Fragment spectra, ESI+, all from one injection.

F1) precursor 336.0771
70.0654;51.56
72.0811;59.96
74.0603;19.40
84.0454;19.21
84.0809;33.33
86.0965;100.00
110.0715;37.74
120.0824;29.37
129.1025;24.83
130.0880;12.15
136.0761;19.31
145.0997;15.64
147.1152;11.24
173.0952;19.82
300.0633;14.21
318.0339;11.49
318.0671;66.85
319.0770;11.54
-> Losses from the precursor: H2O to 318.0671. Low-mass fragments fit 86.0965 C5H12N+, 84.0809 C5H10N+, 84.0454 C4H6NO+, 74.0603 C3H8NO+, 72.0811 C4H10N+, 70.0654 C4H8N+. Ranked ion formulas (unconfirmed): C11H19N3O5PS+ (81% of fragment height). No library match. Observed at 96 s.

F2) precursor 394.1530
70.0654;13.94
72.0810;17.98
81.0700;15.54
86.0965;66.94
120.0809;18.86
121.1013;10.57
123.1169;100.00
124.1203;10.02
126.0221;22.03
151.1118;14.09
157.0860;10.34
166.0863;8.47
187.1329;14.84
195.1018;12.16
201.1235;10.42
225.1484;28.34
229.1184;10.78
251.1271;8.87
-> Low-mass fragments fit 123.1169 C9H15+, 120.0809 C8H10N+, 86.0965 C5H12N+, 81.0700 C6H9+, 72.0810 C4H10N+, 70.0654 C4H8N+. Formula: undetermined. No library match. Observed at 148 s.

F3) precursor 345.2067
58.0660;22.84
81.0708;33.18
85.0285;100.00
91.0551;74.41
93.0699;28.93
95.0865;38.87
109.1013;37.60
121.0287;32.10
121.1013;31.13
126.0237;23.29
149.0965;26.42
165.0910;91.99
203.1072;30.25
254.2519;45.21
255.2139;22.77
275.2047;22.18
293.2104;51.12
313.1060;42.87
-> Best ion formula, uncertain: C21H29O4+. Observed at 278 s.
Fragment ions: 203.1072 C13H15O2+; 165.0910 C10H13O2+; 149.0965 C10H13O+; 121.0287 C7H5O2+; 109.1013 C8H13+; 95.0865 C7H11+; 93.0699 C7H9+; 91.0551 C7H7+; 85.0285 C4H5O2+; 81.0708 C6H9+

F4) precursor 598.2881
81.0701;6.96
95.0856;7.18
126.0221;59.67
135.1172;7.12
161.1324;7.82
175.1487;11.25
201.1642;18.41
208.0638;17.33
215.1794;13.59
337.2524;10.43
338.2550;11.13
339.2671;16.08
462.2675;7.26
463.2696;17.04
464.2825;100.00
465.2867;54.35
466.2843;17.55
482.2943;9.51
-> [M+NH4]+ of C26H45NO9S2; a weak lead is Taurochenodeoxycholic acid 3-sulfate, CC(CCC(=O)NCCS(=O)(=O)O)C1CCC2C3C(O)CC4CC(OS(=O)(=O)O)CCC4(C)C3CCC12C or something close to it. The selected precursor is its M+1 isotope peak. Observed at 282 s.

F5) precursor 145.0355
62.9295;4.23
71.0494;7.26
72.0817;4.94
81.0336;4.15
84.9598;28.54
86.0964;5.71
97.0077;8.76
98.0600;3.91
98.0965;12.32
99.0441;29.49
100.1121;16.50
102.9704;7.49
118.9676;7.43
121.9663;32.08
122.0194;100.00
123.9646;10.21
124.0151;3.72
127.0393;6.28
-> Formula: undetermined. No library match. Observed at 540 s.

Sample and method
Species: Mus musculus
Instrument: Q-Exactive
Study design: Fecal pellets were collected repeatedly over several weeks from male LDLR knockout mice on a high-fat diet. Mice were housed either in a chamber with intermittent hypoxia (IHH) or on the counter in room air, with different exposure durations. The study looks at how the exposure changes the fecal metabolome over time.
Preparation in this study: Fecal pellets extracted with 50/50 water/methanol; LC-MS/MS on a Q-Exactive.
Setting: On counter
Genotype: LDLR knockout
Cage: 11
Latitude and longitude as deposited: 32.84 N, 117.26 W
Medium: high-fat diet
Dose: 4 weeks
Treatment: room air control
Time: collection 3
Material: feces
Extract: 50/50 water/methanol
Study: Mouse Fecal Metabolites
